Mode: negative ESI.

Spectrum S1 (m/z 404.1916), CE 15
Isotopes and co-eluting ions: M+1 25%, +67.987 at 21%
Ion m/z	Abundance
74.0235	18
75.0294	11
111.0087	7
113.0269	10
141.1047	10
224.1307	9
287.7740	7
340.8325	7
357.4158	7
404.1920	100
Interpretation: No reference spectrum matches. No confident formula. Mass differences fit C6H12O6 to 224.1307. Elutes at 434 s.

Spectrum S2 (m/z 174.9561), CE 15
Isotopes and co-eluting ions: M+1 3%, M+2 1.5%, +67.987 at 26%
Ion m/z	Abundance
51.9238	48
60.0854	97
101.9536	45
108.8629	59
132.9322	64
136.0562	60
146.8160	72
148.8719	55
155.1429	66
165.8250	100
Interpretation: Ion formula probably CH5O6P2-. Some main peaks are unassigned, so the spectrum may be mixed. Elutes at 438 s.

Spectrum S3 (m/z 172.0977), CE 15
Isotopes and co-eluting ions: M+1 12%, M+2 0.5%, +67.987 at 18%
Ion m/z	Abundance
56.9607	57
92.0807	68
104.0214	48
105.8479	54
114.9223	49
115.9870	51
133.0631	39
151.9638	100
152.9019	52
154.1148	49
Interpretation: Ion formula probably C8H14NO3-. Some main peaks are unassigned, so the spectrum may be mixed. Elutes at 439 s.

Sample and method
Acquired on: Waters SYNAPT G2-S
